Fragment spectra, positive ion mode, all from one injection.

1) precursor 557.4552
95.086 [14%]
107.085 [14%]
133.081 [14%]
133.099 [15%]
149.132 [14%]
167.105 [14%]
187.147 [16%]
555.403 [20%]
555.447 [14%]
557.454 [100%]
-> Tentative composition C36H61O4+. This scan alone may not settle the call. RT = 11.5 min

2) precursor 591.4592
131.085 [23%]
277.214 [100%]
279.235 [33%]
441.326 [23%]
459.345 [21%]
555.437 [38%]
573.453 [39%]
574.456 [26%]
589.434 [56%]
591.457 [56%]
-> Precursor loses 2 H2O to 555.437. By mass alone: 131.085 C10H11+. RT = 9.2 min

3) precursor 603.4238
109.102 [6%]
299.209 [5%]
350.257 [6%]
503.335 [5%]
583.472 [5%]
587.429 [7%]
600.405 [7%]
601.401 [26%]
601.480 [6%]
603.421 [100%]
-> Unassigned. RT = 9.5 min

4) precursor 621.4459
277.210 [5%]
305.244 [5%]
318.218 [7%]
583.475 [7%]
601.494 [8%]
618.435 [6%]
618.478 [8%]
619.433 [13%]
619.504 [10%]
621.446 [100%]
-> No annotation. RT = 11.2 min

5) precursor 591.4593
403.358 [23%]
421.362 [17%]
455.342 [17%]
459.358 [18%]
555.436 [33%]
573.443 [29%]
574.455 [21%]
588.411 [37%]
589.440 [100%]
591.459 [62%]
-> Tentative composition C36H63O6+. This scan alone may not settle the call. Much of the strong signal is not assigned to this ion. RT = 10.6 min

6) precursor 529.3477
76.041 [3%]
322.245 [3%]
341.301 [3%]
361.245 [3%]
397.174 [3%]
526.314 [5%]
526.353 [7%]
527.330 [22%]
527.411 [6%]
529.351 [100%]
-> Tentative composition C30H50NaO6+. This ion alone may not settle the call. RT = 8.9 min

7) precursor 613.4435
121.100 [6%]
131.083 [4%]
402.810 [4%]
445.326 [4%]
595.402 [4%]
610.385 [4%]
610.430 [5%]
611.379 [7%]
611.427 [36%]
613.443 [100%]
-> Tentative composition C36H62NaO6+. RT = 9.5 min

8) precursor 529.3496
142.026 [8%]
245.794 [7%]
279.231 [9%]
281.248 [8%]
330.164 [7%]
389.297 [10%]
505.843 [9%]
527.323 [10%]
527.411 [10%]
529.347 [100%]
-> Tentative composition C30H50NaO6+. This ion alone may not settle the call. RT = 7.9 min

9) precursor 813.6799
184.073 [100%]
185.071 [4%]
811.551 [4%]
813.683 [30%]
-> Likely formula C47H93N2O6P ([M+H]+, ion C47H94N2O6P+). RT = 11.6 min.
Peak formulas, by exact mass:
184.073 C5H15NO4P+
813.683 precursor

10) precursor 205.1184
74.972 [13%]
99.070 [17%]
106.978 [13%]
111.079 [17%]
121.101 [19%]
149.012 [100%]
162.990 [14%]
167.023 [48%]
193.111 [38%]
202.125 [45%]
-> By mass alone: 121.101 C9H13+. RT = 8.6 min

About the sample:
Source: Mus musculus
Mass spectrometer: maXis
Preparation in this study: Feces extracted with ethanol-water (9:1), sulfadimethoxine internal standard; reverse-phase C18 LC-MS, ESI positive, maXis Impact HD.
Time: 11 months
Extract: ethanol-water (9:1)
Health: HCC
Method: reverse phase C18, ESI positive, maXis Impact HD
Antibiotics: none
Treatment: high-fat diet
Strain: C57Bl/6
Material: feces
Data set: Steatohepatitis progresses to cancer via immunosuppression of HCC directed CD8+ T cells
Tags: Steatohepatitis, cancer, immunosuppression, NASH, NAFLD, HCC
